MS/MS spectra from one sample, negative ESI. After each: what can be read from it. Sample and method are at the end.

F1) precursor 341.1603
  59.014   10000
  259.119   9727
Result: Tentative composition C17H25O7-. This scan alone may not settle the call. The spectrum may be mixed. It comes off at 12.7 min. Collision energy 30.

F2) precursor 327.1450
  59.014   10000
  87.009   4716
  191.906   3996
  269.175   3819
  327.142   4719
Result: Tentative composition C16H23O7-. This scan alone may not settle the call. The spectrum may be mixed. It comes off at 12.7 min. Collision energy 30.

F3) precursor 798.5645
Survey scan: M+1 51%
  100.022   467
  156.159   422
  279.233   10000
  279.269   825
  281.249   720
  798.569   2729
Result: Peaks explained: 281.249 C18H33O2-, 279.269 C19H35O-, 279.233 C18H31O2-. C44H81NO9P-; most likely C44H82NO9P as [M-H]-. No structure assigned. It comes off at 12.7 min. Collision energy 30.

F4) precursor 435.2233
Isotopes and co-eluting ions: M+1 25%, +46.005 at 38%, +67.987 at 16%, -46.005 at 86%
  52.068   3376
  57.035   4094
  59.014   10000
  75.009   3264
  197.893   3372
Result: Peaks explained: 75.009 C2H3O3-, 59.014 C2H3O2-, 57.035 C3H5O-. Tentative composition C20H35O10-. It comes off at 12.7 min. Collision energy 30.

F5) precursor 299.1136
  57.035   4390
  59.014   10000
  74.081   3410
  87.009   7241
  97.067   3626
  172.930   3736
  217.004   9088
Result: Tentative composition C14H19O7-. This scan alone may not settle the call. The spectrum may be mixed. It comes off at 12.7 min. Collision energy 30.

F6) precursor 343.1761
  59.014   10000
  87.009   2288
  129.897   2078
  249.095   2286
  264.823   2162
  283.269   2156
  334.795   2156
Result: Main product ions: 87.009 C3H3O3-, 59.014 C2H3O2-. Tentative composition C17H27O7-. The spectrum may be mixed. It comes off at 12.7 min. Collision energy 30.

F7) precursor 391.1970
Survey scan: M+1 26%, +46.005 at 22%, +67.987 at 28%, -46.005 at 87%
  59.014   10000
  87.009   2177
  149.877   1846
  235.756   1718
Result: Fragment formulas: 87.009 C3H3O3-, 59.014 C2H3O2-. Tentative composition C18H31O9-. It comes off at 12.7 min. Collision energy 30.

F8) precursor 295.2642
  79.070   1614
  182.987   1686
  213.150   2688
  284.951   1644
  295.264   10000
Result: The ion is C19H35O2-. Possibly formed in the source. The spectrum may be mixed. It comes off at 12.7 min. Collision energy 30.

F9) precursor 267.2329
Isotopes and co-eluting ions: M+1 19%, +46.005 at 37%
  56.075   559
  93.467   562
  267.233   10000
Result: Tentative composition C17H31O2-. This scan alone may not settle the call. It comes off at 12.7 min. Collision energy 30.

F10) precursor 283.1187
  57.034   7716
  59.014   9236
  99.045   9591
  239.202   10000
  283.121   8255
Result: Peaks explained: 99.045 C5H7O2-, 59.014 C2H3O2-, 57.034 C3H5O-. Tentative composition C14H19O6-. The spectrum may be mixed. It comes off at 12.7 min. Collision energy 30.

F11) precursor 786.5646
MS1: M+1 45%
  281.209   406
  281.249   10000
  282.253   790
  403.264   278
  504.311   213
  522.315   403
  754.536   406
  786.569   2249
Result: [M-H]- of C43H82NO9P; a weak lead is CCCCCCCCCCCC=CCCCCC(=O)OCC(COP(=O)(O)OCCNC(=O)CCCCCCCCCCC)OC(=O)CCCCCCC or something close to it. It comes off at 12.7 min. Collision energy 30.

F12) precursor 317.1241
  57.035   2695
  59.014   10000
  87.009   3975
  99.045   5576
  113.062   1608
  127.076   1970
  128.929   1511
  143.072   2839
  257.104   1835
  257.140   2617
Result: Peaks explained: 143.072 C7H11O3-, 127.076 C7H11O2-, 99.045 C5H7O2-, 87.009 C3H3O3-, 59.014 C2H3O2-, 57.035 C3H5O-. Tentative composition C14H21O8-. The spectrum may be mixed. It comes off at 12.7 min. Collision energy 30.

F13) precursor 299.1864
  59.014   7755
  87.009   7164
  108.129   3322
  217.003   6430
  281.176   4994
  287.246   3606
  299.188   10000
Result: Fragments: 281.176 C16H25O4-, 87.009 C3H3O3-, 59.014 C2H3O2-. Tentative composition C16H27O5-. The spectrum may be mixed. It comes off at 12.7 min. Collision energy 30.

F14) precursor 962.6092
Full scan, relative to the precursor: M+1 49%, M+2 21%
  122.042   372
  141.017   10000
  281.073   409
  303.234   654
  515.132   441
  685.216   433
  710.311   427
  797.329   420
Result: Tentative composition C51H90NNaO12P-. This ion alone may not settle the call. It comes off at 12.7 min. Collision energy 30.

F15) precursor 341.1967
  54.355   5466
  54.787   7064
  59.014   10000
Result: The ion is C18H29O6-. This scan alone may not settle the call. The spectrum may be mixed. It comes off at 12.7 min. Collision energy 30.

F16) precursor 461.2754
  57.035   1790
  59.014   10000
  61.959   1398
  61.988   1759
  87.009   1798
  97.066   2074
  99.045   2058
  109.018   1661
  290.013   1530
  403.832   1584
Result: Tentative composition C23H41O9-. This ion alone may not settle the call. The spectrum may be mixed. It comes off at 12.7 min. Collision energy 30.

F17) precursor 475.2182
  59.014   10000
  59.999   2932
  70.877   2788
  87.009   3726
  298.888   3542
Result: Tentative composition C22H35O11-. This scan alone may not settle the call. The spectrum may be mixed. It comes off at 12.7 min. Collision energy 30.

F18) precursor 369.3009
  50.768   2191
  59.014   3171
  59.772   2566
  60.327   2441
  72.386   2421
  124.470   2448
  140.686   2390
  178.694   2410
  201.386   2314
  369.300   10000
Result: The ion is C22H41O4-. This scan alone may not settle the call. Much of the strong signal is not assigned to this ion. The spectrum may be mixed. It comes off at 12.7 min. Collision energy 30.

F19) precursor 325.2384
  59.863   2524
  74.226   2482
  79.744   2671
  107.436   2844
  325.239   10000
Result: The ion is C19H33O4-. This scan alone may not settle the call. The spectrum may be mixed. It comes off at 12.7 min. Collision energy 30.

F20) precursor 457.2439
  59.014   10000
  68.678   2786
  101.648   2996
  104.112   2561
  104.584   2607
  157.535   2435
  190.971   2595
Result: Tentative composition C23H37O9-. This scan alone may not settle the call. Much of the strong signal is not assigned to this ion. The spectrum may be mixed. It comes off at 12.7 min. Collision energy 30.

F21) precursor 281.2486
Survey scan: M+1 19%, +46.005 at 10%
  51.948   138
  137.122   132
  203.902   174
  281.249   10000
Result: Tentative composition C18H33O2-. This scan alone may not settle the call. It comes off at 12.7 min. Collision energy 30.

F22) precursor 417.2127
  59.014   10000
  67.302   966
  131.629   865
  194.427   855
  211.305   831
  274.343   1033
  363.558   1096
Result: The ion is C20H33O9-. This scan alone may not settle the call. The spectrum may be mixed. It comes off at 12.7 min. Collision energy 30.

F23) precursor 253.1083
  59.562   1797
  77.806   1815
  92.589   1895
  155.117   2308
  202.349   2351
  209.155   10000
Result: Tentative composition C13H17O5-. This ion alone may not settle the call. The spectrum may be mixed. It comes off at 12.7 min. Collision energy 30.

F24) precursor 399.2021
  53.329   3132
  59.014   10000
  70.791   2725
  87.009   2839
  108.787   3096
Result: Fragments: 87.009 C3H3O3-, 59.014 C2H3O2-. The ion is C20H31O8-. The spectrum may be mixed. It comes off at 12.7 min. Collision energy 30.

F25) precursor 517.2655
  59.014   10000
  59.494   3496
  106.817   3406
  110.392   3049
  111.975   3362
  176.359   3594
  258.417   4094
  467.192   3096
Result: Tentative composition C25H41O11-. This ion alone may not settle the call. Much of the strong signal is not assigned to this ion. The spectrum may be mixed. It comes off at 12.7 min. Collision energy 30.

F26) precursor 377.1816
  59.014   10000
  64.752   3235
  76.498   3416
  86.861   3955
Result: The ion is C17H29O9-. This scan alone may not settle the call. Much of the strong signal is not assigned to this ion. The spectrum may be mixed. It comes off at 12.7 min. Collision energy 30.

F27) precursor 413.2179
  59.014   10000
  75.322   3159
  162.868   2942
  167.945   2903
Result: Tentative composition C21H33O8-. This scan alone may not settle the call. The spectrum may be mixed. It comes off at 12.8 min. Collision energy 30.

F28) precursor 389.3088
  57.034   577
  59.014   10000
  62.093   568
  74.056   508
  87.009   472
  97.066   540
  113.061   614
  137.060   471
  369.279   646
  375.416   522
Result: Formula candidates: C22H45O3S- (62% of fragment height). The spectrum may be mixed. It comes off at 12.8 min. Collision energy 30.

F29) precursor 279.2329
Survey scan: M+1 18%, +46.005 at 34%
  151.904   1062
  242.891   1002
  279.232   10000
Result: Tentative composition C18H31O2-. This scan alone may not settle the call. It comes off at 12.8 min. Collision energy 30.

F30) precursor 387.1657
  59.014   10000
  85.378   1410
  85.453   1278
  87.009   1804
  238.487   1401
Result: Fragments: 87.009 C3H3O3-, 59.014 C2H3O2-. The ion is C18H27O9-. The spectrum may be mixed. It comes off at 12.8 min. Collision energy 30.

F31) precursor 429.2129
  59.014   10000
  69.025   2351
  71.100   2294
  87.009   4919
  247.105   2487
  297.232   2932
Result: Tentative composition C21H33O9-. This scan alone may not settle the call. The spectrum may be mixed. It comes off at 12.8 min. Collision energy 30.

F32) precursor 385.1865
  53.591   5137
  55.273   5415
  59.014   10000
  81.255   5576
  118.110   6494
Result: The ion is C19H29O8-. This scan alone may not settle the call. Much of the strong signal is not assigned to this ion. The spectrum may be mixed. It comes off at 12.8 min. Collision energy 30.

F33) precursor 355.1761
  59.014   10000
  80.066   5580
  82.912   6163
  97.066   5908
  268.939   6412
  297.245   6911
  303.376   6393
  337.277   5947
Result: Tentative composition C18H27O7-. This scan alone may not settle the call. Much of the strong signal is not assigned to this ion. The spectrum may be mixed. It comes off at 12.8 min. Collision energy 30.

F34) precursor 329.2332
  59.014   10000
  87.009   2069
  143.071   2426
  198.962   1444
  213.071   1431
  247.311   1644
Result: Fragment formulas: 143.071 C7H11O3-, 59.014 C2H3O2-. Tentative composition C18H33O5-. The spectrum may be mixed. It comes off at 12.8 min. Collision energy 30.

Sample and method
Organism or sample type: Caenorhabditis elegans
Acquired on: Thermo Orbitrap ID-X Tribrid
Material: whole worms (day 1 adults)
Time: day 1 adult
Medium: NGM plates with OP50, 51 mM NaCl
Genotype: osm-8(dr170) mutant
Method: negative mode lipidomics, C18
This injection: sample source: C.Elegans tissue
Title: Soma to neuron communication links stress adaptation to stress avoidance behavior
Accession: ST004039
